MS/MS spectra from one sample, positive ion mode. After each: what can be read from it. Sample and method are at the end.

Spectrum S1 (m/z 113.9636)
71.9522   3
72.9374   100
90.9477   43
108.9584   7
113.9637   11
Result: Likely iron adduct ion: FeC2H4NO+. RT = 234 s

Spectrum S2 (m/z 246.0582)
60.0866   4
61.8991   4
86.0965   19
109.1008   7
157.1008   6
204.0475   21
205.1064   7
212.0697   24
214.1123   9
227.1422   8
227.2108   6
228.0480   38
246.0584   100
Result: Tentative composition C13H12NO2S+. RT = 236 s.
Peak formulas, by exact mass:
  m/z 204.0475 C11H10NOS+
  m/z 212.0697 C13H10NO2+
  m/z 228.0480 C13H10NOS+
  m/z 246.0584 C13H12NO2S+ (precursor)

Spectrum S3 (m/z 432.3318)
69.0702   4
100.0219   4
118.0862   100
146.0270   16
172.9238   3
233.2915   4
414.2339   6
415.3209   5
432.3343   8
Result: Tentative formulas, best first: C23H46NO6+ (45% of fragment height). Low-mass fragments fit 118.0862 C5H12NO2+. RT = 241 s

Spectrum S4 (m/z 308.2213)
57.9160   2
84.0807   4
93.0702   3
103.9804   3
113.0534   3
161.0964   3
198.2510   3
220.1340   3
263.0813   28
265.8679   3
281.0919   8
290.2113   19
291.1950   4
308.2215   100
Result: Ion formula C18H30NO3+; adduct and structure open. This scan alone may not settle the call. RT = 238 s

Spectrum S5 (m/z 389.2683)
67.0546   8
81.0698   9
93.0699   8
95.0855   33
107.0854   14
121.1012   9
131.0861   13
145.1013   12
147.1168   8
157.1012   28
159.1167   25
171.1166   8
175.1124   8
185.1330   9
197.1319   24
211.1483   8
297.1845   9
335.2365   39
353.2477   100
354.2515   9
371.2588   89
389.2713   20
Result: [M+H-2H2O]+ of C24H40O6; probably CC(CCC(=O)O)C1CCC2C3C(O)C(O)C4CC(O)CCC4(C)C3CC(O)C12C or a near isomer. Likely class: Steroids and steroid derivatives. RT = 235 s.
Chance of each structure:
  3beta,7alpha,12alpha-Trihydroxychol-5-en-24-oic Acid, CC(CCC(=O)O)C1CCC2C3C(O)C=C4CC(O)CCC4(C)C3CC(O)C12C as [M+H-H2O]+ (0.11)
  CC(CCC(=O)O)C1CCC2C3C(O)C(O)C4CC(O)CCC4(C)C3CC(O)C12C as [M+H-2H2O]+ (0.05)
  CC(CCC(=O)O)C1CCC2C3C(=O)C(O)C4CC(O)CCC4(C)C3CCC12C as [M+H-H2O]+ (0.04)
  other (0.80)
Peak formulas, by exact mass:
  m/z 67.0546 C5H7+
  m/z 81.0698 C6H9+
  m/z 93.0699 C7H9+
  m/z 95.0855 C7H11+
  m/z 107.0854 C8H11+
  m/z 121.1012 C9H13+
  m/z 131.0861 C10H11+
  m/z 145.1013 C11H13+
  m/z 147.1168 C11H15+
  m/z 157.1012 C12H13+
  m/z 159.1167 C12H15+
  m/z 171.1166 C13H15+
  m/z 175.1124 C12H15O+
  m/z 185.1330 C14H17+
  m/z 197.1319 C15H17+
  m/z 211.1483 C16H19+
  m/z 335.2365 C24H31O+
  m/z 353.2477 C24H33O2+
  m/z 371.2588 C24H35O3+
  m/z 389.2713 C24H37O4+ (precursor)

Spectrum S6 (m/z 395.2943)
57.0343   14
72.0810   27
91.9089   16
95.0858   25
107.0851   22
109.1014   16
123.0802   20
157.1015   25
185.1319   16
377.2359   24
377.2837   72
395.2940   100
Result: [M+H-H2O]+ of C27H40O3; best candidate, uncertain: Calcipotriol, C=C1C(=CC=C2CCCC3(C)C2CCC3C(C)C=CC(O)C2CC2)CC(O)CC1O. Likely class: Steroids and steroid derivatives. RT = 238 s.
Chance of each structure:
  Calcipotriol, C=C1C(=CC=C2CCCC3(C)C2CCC3C(C)C=CC(O)C2CC2)CC(O)CC1O as [M+H-H2O]+ (0.64)
  C=C1C(=CC=C2CCCC3(C)C(C(C)CC#CC(C)(C)O)=CCC23)CCCC1O as [M+H]+ (0.07)
  CC(C)(O)C#CCC1(C2=CCC3C(=CC=C4CCCC(O)C4)CCCC23C)CC1 as [M+H]+ (0.03)
  other (0.26)
Peak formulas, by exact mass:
  m/z 57.0343 C3H5O+
  m/z 95.0858 C7H11+
  m/z 107.0851 C8H11+
  m/z 109.1014 C8H13+
  m/z 123.0802 C8H11O+
  m/z 157.1015 C12H13+
  m/z 185.1319 C14H17+
  m/z 377.2837 C27H37O+
  m/z 395.2940 C27H39O2+ (precursor)

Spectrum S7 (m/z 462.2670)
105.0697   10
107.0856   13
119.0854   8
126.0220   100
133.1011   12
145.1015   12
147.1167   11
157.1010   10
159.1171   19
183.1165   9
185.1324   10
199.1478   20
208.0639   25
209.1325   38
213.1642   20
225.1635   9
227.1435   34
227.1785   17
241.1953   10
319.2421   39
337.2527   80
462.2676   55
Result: Tentative composition C26H40NO4S+. RT = 241 s.
Peak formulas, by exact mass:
  m/z 105.0697 C8H9+
  m/z 107.0856 C8H11+
  m/z 119.0854 C9H11+
  m/z 126.0220 C2H8NO3S+
  m/z 133.1011 C10H13+
  m/z 145.1015 C11H13+
  m/z 147.1167 C11H15+
  m/z 157.1010 C12H13+
  m/z 159.1171 C12H15+
  m/z 183.1165 C14H15+
  m/z 185.1324 C14H17+
  m/z 199.1478 C15H19+
  m/z 208.0639 C7H14NO4S+
  m/z 209.1325 C16H17+
  m/z 213.1642 C16H21+
  m/z 225.1635 C17H21+
  m/z 227.1435 C16H19O+
  m/z 227.1785 C17H23+
  m/z 241.1953 C18H25+
  m/z 319.2421 C24H31+
  m/z 337.2527 C24H33O+
  m/z 462.2676 C26H40NO4S+ (precursor)

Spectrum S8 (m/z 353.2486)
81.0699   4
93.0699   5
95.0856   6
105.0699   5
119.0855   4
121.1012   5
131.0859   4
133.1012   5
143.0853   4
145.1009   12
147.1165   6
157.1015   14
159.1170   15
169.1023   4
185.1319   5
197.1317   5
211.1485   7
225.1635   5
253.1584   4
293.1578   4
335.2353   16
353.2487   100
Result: Tentative composition C24H33O2+. Possibly formed in the source. RT = 235 s.
Peak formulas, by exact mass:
  m/z 81.0699 C6H9+
  m/z 93.0699 C7H9+
  m/z 95.0856 C7H11+
  m/z 105.0699 C8H9+
  m/z 119.0855 C9H11+
  m/z 121.1012 C9H13+
  m/z 131.0859 C10H11+
  m/z 133.1012 C10H13+
  m/z 143.0853 C11H11+
  m/z 145.1009 C11H13+
  m/z 147.1165 C11H15+
  m/z 157.1015 C12H13+
  m/z 159.1170 C12H15+
  m/z 185.1319 C14H17+
  m/z 197.1317 C15H17+
  m/z 211.1485 C16H19+
  m/z 225.1635 C17H21+
  m/z 253.1584 C18H21O+
  m/z 353.2487 C24H33O2+ (precursor)

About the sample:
Sample origin: Mus musculus
Instrument: Q Exactive
Strain: C57BL/6N
Method: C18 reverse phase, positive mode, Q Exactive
Material: feces
Treatment: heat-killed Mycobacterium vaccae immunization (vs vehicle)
Latitude and longitude as deposited: 40.10 N, 107.25 W
Time: day 62
Setting: chronic disruption of rhythms
Social defeat: SD
Project: ONR Primary - Stool
Tags: GNPS, stool, sleep, metabolomics
